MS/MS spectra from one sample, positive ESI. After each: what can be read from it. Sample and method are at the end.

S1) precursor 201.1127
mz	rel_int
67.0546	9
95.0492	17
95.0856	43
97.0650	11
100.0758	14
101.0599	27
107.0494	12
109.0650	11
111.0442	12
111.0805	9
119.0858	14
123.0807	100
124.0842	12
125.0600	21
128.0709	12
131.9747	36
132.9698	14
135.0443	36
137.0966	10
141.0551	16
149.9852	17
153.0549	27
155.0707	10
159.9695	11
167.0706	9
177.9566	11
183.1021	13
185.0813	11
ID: Ion C10H17O4+, likely [M+H]+ of C10H16O4; structure open. Estimated probability 0.85. Elutes at 1.1 min.
Fragment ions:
  185.0813 C9H13O4+ (CH4 lost)
  183.1021 C10H15O3+ (H2O lost)
  167.0706 C9H11O3+ (CH6O lost)
  155.0707 C8H11O3+ (C2H6O lost)
  153.0549 C8H9O3+ (C2H8O lost)
  141.0551 C7H9O3+ (C3H8O lost)
  137.0966 C9H13O+ (CH2O2 + H2O lost)
  135.0443 C8H7O2+ (C2H10O2 lost)
  125.0600 C7H9O2+ (C3H8O2 lost)
  119.0858 C9H11+ (CH6O4 lost)
  111.0805 C7H11O+ (C3H6O3 lost)
  111.0442 C6H7O2+ (C4H10O2 lost)
  109.0650 C7H9O+ (C3H8O3 lost)
  107.0494 C7H7O+ (C3H10O3 lost)
  101.0599 C5H9O2+ (C5H8O2 lost)
  97.0650 C6H9O+ (C4H8O3 lost)
  95.0856 C7H11+ (C3H6O4 lost)
  95.0492 C6H7O+ (C4H10O3 lost)
  67.0546 C5H7+ (C5H10O4 lost)

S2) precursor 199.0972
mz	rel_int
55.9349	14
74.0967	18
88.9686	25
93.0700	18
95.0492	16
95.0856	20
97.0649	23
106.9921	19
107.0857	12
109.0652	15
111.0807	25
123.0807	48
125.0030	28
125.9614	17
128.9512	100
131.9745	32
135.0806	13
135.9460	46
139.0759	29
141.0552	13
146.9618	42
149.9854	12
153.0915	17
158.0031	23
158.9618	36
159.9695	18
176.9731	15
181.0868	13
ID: The ion is C10H15O4+. A better scan would help confirm this. Some main peaks are unassigned, so the spectrum may be mixed. Elutes at 1.1 min.

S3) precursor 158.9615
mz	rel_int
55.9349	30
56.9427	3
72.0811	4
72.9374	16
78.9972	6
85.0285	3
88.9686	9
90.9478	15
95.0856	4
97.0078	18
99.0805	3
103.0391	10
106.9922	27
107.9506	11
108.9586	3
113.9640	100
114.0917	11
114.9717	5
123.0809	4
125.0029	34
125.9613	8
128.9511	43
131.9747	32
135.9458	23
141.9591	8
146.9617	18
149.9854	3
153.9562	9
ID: Reads as inorganic or metal-containing ion. Estimated probability 0.80. Elutes at 1.1 min.

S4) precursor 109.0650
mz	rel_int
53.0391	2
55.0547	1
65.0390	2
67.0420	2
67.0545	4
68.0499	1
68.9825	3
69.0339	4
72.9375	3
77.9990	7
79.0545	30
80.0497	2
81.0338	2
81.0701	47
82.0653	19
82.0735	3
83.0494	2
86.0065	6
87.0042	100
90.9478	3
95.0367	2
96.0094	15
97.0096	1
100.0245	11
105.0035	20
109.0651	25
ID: The ion is C7H9O+. Another ion of the same compound would help confirm this. Some main peaks are unassigned, so the spectrum may be mixed. Elutes at 1.1 min.

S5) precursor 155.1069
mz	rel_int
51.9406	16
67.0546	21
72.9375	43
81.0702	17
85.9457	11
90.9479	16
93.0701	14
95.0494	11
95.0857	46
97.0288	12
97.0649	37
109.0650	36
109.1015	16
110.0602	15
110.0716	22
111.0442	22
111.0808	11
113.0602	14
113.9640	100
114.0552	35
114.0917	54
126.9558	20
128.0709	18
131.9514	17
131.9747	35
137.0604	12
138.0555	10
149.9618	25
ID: Ion C9H15O2+, likely [M+H]+ of C9H14O2; structure open. Some main peaks are unassigned, so the spectrum may be mixed. Elutes at 1.1 min.

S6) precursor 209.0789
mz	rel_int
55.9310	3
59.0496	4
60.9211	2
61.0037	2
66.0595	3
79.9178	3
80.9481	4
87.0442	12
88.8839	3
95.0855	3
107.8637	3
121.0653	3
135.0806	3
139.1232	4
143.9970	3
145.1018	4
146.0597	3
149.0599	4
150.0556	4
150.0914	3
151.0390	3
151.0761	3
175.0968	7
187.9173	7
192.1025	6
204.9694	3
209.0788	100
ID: Best ion formula, uncertain: C9H14NaO4+. A better scan would help confirm this. Elutes at 1.1 min.

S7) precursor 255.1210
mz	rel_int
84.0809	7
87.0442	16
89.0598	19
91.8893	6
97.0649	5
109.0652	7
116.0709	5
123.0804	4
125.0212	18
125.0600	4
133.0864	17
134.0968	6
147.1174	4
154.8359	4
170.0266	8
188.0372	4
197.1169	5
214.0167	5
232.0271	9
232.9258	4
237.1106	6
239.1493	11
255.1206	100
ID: Losses from the precursor: H2O to 237.1106. By mass alone: 134.0968 C9H12N+, 116.0709 C5H10NO2+, 89.0598 C4H9O2+, 87.0442 C4H7O2+, 84.0809 C5H10N+. Often a marker: 89.0598 (polyethylene glycol unit), 84.0809 (lysine or pipecolate immonium); isomers are possible. Formula: undetermined. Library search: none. Elutes at 1.1 min.

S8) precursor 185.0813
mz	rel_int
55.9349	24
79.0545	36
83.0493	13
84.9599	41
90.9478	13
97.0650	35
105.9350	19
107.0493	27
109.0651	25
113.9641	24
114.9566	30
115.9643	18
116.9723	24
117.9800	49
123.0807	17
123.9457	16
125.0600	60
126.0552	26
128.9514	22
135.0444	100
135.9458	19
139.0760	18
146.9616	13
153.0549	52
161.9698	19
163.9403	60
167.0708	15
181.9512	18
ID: Losses from the precursor: H2O to 167.0708, CH4O to 153.0549, CH2O2 to 139.0760, C2H4O2 to 125.0600. By mass alone: 79.0545 C6H7+. Formula: undetermined. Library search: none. Elutes at 1.1 min.

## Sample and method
Source: Mus musculus
Acquired on: Q Exactive
Preparation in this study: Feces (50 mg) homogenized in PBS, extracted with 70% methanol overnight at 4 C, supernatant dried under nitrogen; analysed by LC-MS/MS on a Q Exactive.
Material: feces
Treatment: mono-colonized with Prevotella buccae
Dataset: Mono-Colonized GF Reporter Mice
